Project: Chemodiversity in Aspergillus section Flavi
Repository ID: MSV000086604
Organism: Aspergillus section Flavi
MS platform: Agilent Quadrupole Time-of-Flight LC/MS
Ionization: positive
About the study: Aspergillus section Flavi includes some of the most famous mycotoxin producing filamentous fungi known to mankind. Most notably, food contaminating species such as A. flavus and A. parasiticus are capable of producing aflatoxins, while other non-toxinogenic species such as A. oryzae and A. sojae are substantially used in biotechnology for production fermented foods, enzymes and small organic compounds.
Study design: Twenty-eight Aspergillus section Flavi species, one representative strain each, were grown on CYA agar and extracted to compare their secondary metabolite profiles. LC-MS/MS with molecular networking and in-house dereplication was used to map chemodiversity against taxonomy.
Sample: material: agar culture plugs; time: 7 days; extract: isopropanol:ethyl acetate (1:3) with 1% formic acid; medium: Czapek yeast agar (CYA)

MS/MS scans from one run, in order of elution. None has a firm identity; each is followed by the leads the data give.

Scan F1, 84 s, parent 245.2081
{"msms": [[115.0862, 6, "C5H11N2O+ (loss of C5H14N4)"], [98.0595, 21, "C5H8NO+ (loss of C5H17N5)"], [97.0737, 2], [96.9208, 3], [73.0391, 4, "C2H5N2O+ (loss of C8H20N4)"], [72.0805, 100, "C4H10N+ (loss of C6H15N5O)"], [72.0548, 2], [70.0643, 3], [55.0541, 14, "C4H7+ (loss of C6H18N6O)"]]}
What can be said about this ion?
C10H25N6O+; most likely C10H24N6O as [M+H]+. No structure assigned. Likely class: Carboxylic acids and derivatives. A better scan would help confirm this.

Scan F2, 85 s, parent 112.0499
{"msms": [[112.0504, 100, "C4H6N3O+ precursor"], [95.0242, 15, "C4H3N2O+ (loss of NH3)"], [94.0405, 5, "C4H4N3+ (loss of H2O)"], [71.0232, 3, "C2H3N2O+ (loss of C2H3N)"], [70.9787, 1], [69.0443, 12, "C3H5N2+ (loss of HNCO)"], [68.0132, 2, "C3H2NO+ (loss of CH4N2)"], [67.0277, 1], [58.9596, 1], [56.0489, 1, "C3H6N+ (loss of CN2O)"], [55.9343, 9], [43.0280, 1]]}
Annotation?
[M+H]+ of C4H5N3O, probably Cytosine, N=c1ccnc(O)[nH]1. Likely class: Diazines.
Structure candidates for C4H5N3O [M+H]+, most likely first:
  87% Cytosine, N=c1ccnc(O)[nH]1
  13% not listed

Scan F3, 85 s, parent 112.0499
{"msms": [[95.0239, 3], [94.0397, 5, "C4H4N3+ (loss of H2O)"], [69.0444, 3], [68.0121, 13, "C3H2NO+ (loss of CH4N2)"], [67.0285, 30, "C3H3N2+ (loss of CH3NO)"], [56.9415, 2], [55.9343, 57], [52.0566, 6], [52.0183, 100, "C3H2N+ (loss of CH4N2O)"], [42.0336, 20, "C2H4N+ (loss of C2H2N2O)"], [40.0174, 34, "C2H2N+ (loss of C2H4N2O)"]]}
Which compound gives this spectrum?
[M+H]+ of C4H5N3O; best candidate, uncertain: Cytosine, N=c1ccnc(O)[nH]1. Likely class: Diazines.
Structure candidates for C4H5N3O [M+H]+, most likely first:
  60% Cytosine, N=c1ccnc(O)[nH]1
  9% 1-hydroxypyrimidin-4-imine, N=c1ccn(O)cn1
  31% not listed
